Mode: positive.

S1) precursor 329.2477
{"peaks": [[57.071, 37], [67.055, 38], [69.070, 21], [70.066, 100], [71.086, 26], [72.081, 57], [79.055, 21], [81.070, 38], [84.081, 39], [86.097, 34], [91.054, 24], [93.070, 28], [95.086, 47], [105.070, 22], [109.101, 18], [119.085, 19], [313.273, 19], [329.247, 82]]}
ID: By mass alone: 95.086 C7H11+, 72.081 C4H10N+, 70.066 C4H8N+. Commonly read as 70.066 (proline immonium), though other structures fit. RT 64 s.

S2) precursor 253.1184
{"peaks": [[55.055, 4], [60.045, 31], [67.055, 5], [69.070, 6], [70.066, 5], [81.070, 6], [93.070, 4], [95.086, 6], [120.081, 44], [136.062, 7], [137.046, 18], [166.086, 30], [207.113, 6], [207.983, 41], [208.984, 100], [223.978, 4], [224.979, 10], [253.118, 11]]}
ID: The ion is C12H17N2O4+. RT 67 s.

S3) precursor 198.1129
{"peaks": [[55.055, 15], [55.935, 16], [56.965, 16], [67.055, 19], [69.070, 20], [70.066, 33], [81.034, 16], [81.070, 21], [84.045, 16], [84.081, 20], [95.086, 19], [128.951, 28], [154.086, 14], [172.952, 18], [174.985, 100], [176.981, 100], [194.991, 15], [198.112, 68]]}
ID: Neutral losses: C5H7NO3 to 69.070. The ion is C10H16NO3+. RT 68 s.

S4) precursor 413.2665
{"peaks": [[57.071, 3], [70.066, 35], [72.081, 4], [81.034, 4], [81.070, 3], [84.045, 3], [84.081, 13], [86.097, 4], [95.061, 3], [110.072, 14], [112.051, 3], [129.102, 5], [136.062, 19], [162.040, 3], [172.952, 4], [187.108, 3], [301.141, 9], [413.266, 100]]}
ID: By mass alone: 110.072 C5H8N3+, 84.081 C5H10N+, 70.066 C4H8N+. Commonly read as 110.072 (histidine immonium), 84.081 (lysine or pipecolate immonium), 70.066 (proline immonium), though other structures fit. RT 64 s.

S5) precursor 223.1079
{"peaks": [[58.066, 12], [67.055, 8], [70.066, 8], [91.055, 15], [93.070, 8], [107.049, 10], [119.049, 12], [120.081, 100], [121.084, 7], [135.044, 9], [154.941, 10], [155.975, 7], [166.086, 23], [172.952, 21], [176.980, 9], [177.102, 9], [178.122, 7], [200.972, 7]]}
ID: Tentatively Glycyl-phenylalanine, NCC(=O)NC(Cc1ccccc1)C(=O)O or a related isomer (C11H14N2O3, [M+H]+). Class: Carboxylic acids and derivatives. RT 67 s.
Ranked candidates for C11H14N2O3 [M+H]+: Glycyl-phenylalanine, NCC(=O)NC(Cc1ccccc1)C(=O)O, p=0.56; other, p=0.44

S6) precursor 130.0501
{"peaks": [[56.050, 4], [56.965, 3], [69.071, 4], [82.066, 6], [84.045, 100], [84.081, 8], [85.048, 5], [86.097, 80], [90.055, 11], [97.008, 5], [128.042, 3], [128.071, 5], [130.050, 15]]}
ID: Neutral losses: CH2O2 to 84.045. [M+H]+ of C5H7NO3; probably Pyroglutamic acid, O=C1CCC(C(=O)O)N1 or a near isomer. Class: Carboxylic acids and derivatives. RT 63 s.
Ranked candidates for C5H7NO3 [M+H]+: Pyroglutamic acid, O=C1CCC(C(=O)O)N1, p=0.38; 4-hydroxy-2,3-dihydro-1H-pyrrole-2-carboxylic acid, O=C(O)C1CC(O)=CN1, p=0.03; other, p=0.59

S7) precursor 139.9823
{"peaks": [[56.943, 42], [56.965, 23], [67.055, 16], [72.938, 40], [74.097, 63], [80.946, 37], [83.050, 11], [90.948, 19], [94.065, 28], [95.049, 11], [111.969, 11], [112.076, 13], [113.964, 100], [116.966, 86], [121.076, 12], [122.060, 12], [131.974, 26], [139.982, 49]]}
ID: Likely inorganic or metal-containing ion. RT 65 s.

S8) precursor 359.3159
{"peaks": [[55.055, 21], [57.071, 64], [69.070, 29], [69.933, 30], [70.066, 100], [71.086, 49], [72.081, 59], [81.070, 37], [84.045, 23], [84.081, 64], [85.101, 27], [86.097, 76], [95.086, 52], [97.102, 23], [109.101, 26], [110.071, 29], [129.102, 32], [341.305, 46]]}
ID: By mass alone: 86.097 C5H12N+, 84.081 C5H10N+, 70.066 C4H8N+. Commonly read as 86.097 (leucine or isoleucine immonium), 84.081 (lysine or pipecolate immonium), 70.066 (proline immonium), though other structures fit. RT 62 s.

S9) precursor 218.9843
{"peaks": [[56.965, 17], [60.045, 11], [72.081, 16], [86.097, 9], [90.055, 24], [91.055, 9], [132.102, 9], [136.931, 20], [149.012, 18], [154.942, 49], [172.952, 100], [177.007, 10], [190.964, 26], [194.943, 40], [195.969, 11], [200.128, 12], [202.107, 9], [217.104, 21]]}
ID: Likely inorganic or metal-containing ion. A better scan would help confirm this. RT 68 s.

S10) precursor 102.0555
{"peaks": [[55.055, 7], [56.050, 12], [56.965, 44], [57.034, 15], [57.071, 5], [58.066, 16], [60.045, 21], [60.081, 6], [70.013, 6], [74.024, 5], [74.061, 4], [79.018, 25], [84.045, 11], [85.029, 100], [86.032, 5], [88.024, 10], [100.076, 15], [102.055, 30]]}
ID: Neutral losses: NH3 to 85.029, C2H2O to 60.045, CO2 to 58.066, CH3NO to 57.034. Ion C4H8NO2+, likely [M+H]+ of C4H7NO2; structure open. RT 65 s.
Ranked candidates for C4H7NO2 [M+H]+: Acetoacetamide, CC(=O)CC(N)=O, p=0.24; other, p=0.76

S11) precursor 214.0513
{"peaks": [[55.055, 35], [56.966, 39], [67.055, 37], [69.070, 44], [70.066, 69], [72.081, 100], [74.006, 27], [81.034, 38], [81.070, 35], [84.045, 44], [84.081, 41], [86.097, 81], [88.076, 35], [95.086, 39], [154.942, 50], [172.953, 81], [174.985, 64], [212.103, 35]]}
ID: By mass alone: 81.034 C5H5O+. RT 64 s.

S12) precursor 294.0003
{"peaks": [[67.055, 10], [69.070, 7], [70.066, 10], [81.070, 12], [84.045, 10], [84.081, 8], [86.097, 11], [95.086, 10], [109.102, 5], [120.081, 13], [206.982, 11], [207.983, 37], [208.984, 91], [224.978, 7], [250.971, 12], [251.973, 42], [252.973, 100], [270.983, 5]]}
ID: By mass alone: 86.097 C5H12N+, 81.070 C6H9+, 67.055 C5H7+. RT 63 s.

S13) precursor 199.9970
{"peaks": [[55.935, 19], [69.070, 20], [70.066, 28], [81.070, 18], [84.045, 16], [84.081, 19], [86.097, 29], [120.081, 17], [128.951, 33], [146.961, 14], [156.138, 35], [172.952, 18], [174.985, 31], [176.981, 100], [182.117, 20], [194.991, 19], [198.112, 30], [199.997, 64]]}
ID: Reads as iron adduct ion (FeC2H9N4O2Na+). RT 64 s.

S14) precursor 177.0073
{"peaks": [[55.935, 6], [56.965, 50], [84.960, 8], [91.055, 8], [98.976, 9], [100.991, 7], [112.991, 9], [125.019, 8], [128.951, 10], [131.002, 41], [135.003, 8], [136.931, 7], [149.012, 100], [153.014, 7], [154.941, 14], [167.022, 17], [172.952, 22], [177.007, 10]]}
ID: Reads as iron adduct ion (FeC2H9N4O2+). RT 65 s.

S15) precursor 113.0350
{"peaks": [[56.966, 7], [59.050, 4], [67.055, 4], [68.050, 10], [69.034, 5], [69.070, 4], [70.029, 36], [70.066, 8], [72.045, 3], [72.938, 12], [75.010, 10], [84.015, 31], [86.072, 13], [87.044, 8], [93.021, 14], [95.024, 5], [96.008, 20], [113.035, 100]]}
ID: Neutral losses: NH3 to 96.008, H2O to 95.024, HNCO to 70.029. Ion C4H5N2O2+, likely [M+H]+ of C4H4N2O2; structure open. RT 64 s.

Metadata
Source: Mus musculus
Instrument: Q Exactive Plus
Sample: time: 17 days after infection; method: C8 column, positive mode, Q Exactive Plus; material: oesophagus; health: healthy; strain: C3H/HeJ; treatment: uninfected, no treatment
Title: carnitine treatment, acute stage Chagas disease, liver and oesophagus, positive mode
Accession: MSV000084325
